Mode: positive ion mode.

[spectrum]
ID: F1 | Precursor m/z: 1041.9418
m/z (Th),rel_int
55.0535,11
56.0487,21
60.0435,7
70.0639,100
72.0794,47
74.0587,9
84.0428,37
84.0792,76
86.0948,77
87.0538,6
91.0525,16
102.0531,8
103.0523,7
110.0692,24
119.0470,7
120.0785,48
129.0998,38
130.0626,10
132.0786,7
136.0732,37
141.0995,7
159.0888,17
Fragments with one fitting formula: 87.0538 C3H7N2O+, 84.0792 C5H10N+, 74.0587 C3H8NO+, 72.0794 C4H10N+, 70.0639 C4H8N+, 60.0435 C2H6NO+, 56.0487 C3H6N+, 55.0535 C4H7+. Commonly read as 84.0792 (lysine or pipecolate immonium), 70.0639 (proline immonium), though other structures fit. No confident formula. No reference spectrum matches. Observed at 5.1 min.

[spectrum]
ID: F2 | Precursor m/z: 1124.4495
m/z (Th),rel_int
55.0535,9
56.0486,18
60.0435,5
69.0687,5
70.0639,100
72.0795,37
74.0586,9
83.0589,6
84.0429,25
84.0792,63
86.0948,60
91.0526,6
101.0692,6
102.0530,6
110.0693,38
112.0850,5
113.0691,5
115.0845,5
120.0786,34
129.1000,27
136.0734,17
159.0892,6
Fragments with one fitting formula: 86.0948 C5H12N+, 84.0792 C5H10N+, 74.0586 C3H8NO+, 72.0795 C4H10N+, 70.0639 C4H8N+, 69.0687 C5H9+, 60.0435 C2H6NO+, 56.0486 C3H6N+, 55.0535 C4H7+. Commonly read as 86.0948 (leucine or isoleucine immonium), 84.0792 (lysine or pipecolate immonium), 70.0639 (proline immonium), though other structures fit. No confident formula. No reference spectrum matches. Observed at 5.1 min.

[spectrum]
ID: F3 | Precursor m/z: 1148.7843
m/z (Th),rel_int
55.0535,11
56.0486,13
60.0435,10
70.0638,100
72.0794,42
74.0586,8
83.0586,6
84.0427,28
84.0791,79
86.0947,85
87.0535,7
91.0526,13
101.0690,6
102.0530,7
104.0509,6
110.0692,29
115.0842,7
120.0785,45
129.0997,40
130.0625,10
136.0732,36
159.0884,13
Fragments with one fitting formula: 74.0586 C3H8NO+, 72.0794 C4H10N+, 70.0638 C4H8N+, 60.0435 C2H6NO+, 56.0486 C3H6N+, 55.0535 C4H7+. Commonly read as 70.0638 (proline immonium), though other structures fit. No confident formula. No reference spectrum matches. Observed at 5.0 min.

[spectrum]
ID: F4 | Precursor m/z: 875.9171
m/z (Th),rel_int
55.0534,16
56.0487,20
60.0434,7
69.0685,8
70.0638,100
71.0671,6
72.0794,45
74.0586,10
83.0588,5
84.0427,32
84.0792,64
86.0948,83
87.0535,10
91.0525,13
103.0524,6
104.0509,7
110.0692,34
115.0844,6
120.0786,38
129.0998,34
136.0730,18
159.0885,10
Fragments with one fitting formula: 84.0792 C5H10N+, 74.0586 C3H8NO+, 72.0794 C4H10N+, 70.0638 C4H8N+, 69.0685 C5H9+, 60.0434 C2H6NO+, 56.0487 C3H6N+, 55.0534 C4H7+. Commonly read as 84.0792 (lysine or pipecolate immonium), 70.0638 (proline immonium), though other structures fit. No confident formula. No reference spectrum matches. Observed at 5.1 min.

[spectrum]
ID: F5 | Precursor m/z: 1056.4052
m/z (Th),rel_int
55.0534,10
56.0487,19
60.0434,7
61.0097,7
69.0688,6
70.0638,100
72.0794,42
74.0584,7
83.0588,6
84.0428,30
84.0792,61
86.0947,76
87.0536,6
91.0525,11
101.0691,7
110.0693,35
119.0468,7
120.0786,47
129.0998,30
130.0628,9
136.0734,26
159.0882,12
Fragments with one fitting formula: 72.0794 C4H10N+, 70.0638 C4H8N+, 69.0688 C5H9+, 60.0434 C2H6NO+, 56.0487 C3H6N+, 55.0534 C4H7+. Commonly read as 70.0638 (proline immonium), though other structures fit. No confident formula. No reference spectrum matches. Observed at 5.0 min.

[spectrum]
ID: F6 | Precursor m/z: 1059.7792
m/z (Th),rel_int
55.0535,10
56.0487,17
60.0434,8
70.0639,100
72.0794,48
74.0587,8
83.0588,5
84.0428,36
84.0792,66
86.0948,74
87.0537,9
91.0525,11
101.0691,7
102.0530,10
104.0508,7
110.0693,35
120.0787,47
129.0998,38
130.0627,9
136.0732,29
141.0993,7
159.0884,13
Fragments with one fitting formula: 87.0537 C3H7N2O+, 84.0792 C5H10N+, 74.0587 C3H8NO+, 72.0794 C4H10N+, 70.0639 C4H8N+, 60.0434 C2H6NO+, 56.0487 C3H6N+, 55.0535 C4H7+. Commonly read as 84.0792 (lysine or pipecolate immonium), 70.0639 (proline immonium), though other structures fit. No confident formula. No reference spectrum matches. Observed at 5.1 min.

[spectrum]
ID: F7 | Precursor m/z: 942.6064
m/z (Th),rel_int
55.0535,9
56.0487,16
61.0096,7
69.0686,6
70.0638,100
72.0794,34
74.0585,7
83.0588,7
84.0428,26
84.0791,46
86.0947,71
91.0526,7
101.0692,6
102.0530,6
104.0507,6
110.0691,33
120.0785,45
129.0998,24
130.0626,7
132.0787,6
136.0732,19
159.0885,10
Fragments with one fitting formula: 74.0585 C3H8NO+, 72.0794 C4H10N+, 70.0638 C4H8N+, 69.0686 C5H9+, 56.0487 C3H6N+, 55.0535 C4H7+. Commonly read as 70.0638 (proline immonium), though other structures fit. No confident formula. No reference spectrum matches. Observed at 5.0 min.

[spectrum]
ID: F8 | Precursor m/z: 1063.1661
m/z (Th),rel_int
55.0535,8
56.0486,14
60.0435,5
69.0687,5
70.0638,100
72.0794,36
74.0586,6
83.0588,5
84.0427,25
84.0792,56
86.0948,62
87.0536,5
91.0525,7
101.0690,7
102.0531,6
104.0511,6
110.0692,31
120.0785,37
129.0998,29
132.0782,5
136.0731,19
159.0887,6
Fragments with one fitting formula: 84.0792 C5H10N+, 74.0586 C3H8NO+, 72.0794 C4H10N+, 70.0638 C4H8N+, 56.0486 C3H6N+, 55.0535 C4H7+. Commonly read as 84.0792 (lysine or pipecolate immonium), 70.0638 (proline immonium), though other structures fit. No confident formula. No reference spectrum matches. Observed at 5.1 min.

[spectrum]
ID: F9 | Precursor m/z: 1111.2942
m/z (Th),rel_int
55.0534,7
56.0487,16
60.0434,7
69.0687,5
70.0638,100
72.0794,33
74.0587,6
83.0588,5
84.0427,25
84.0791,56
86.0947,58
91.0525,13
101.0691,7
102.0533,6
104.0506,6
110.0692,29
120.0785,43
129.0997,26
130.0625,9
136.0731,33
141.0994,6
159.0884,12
Fragments with one fitting formula: 102.0533 C4H8NO2+, 74.0587 C3H8NO+, 72.0794 C4H10N+, 70.0638 C4H8N+, 60.0434 C2H6NO+, 56.0487 C3H6N+, 55.0534 C4H7+. Commonly read as 70.0638 (proline immonium), though other structures fit. No confident formula. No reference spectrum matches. Observed at 5.0 min.

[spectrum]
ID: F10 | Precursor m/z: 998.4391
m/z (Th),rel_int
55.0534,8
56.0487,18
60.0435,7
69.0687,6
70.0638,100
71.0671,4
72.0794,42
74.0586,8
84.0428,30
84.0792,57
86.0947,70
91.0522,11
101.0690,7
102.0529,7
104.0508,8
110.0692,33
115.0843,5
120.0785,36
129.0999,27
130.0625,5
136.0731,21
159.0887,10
Fragments with one fitting formula: 74.0586 C3H8NO+, 72.0794 C4H10N+, 70.0638 C4H8N+, 69.0687 C5H9+, 60.0435 C2H6NO+, 56.0487 C3H6N+, 55.0534 C4H7+. Commonly read as 70.0638 (proline immonium), though other structures fit. No confident formula. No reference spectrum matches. Observed at 5.1 min.

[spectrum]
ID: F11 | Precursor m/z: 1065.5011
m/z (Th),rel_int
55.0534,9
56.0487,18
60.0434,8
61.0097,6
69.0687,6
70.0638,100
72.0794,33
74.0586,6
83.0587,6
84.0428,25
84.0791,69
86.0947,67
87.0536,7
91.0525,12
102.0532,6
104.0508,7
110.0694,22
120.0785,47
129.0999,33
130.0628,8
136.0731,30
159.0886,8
Fragments with one fitting formula: 74.0586 C3H8NO+, 72.0794 C4H10N+, 70.0638 C4H8N+, 69.0687 C5H9+, 60.0434 C2H6NO+, 56.0487 C3H6N+, 55.0534 C4H7+. Commonly read as 70.0638 (proline immonium), though other structures fit. No confident formula. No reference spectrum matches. Observed at 5.0 min.

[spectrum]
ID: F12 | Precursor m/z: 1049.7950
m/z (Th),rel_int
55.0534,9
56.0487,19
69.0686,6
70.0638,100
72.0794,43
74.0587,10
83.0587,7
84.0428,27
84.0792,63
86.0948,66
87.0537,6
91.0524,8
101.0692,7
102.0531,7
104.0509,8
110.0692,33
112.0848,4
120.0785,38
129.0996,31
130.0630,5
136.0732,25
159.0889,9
Fragments with one fitting formula: 84.0792 C5H10N+, 74.0587 C3H8NO+, 72.0794 C4H10N+, 70.0638 C4H8N+, 69.0686 C5H9+, 56.0487 C3H6N+, 55.0534 C4H7+. Commonly read as 84.0792 (lysine or pipecolate immonium), 70.0638 (proline immonium), though other structures fit. No confident formula. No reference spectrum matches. Observed at 5.1 min.

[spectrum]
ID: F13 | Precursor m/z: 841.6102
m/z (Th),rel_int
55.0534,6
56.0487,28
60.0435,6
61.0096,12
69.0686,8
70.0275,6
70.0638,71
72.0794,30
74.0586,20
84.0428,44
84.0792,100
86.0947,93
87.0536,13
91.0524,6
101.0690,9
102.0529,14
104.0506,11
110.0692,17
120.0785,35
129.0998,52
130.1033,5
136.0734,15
Fragments with one fitting formula: 74.0586 C3H8NO+, 72.0794 C4H10N+, 70.0638 C4H8N+, 70.0275 C3H4NO+, 69.0686 C5H9+, 60.0435 C2H6NO+, 56.0487 C3H6N+, 55.0534 C4H7+. Commonly read as 70.0638 (proline immonium), though other structures fit. No confident formula. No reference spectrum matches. Observed at 5.0 min.

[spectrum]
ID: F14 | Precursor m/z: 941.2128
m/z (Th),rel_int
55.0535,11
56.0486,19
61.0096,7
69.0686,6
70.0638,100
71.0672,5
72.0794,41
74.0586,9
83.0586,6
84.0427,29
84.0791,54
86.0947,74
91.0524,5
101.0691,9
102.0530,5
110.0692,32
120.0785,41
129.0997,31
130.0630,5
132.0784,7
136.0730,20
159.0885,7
Fragments with one fitting formula: 74.0586 C3H8NO+, 72.0794 C4H10N+, 70.0638 C4H8N+, 69.0686 C5H9+, 56.0486 C3H6N+, 55.0535 C4H7+. Commonly read as 70.0638 (proline immonium), though other structures fit. No confident formula. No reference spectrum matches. Observed at 5.1 min.

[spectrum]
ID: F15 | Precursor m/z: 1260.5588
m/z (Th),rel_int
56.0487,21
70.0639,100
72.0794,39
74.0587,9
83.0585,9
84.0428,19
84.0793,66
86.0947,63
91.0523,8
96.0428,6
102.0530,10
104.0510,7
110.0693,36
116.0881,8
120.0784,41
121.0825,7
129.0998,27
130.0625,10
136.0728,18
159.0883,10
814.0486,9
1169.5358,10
Fragments with one fitting formula: 84.0793 C5H10N+, 74.0587 C3H8NO+, 72.0794 C4H10N+, 70.0639 C4H8N+, 56.0487 C3H6N+. Commonly read as 84.0793 (lysine or pipecolate immonium), 70.0639 (proline immonium), though other structures fit. No confident formula. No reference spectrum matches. Observed at 5.1 min.

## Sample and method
Organism or sample type: Mus musculus
Mass spectrometer: Q Exactive
Strain: C57BL/6J
Material: feces
Method: Q Exactive
Dataset: Hyperglycemic Gut Antibiotic Resilience
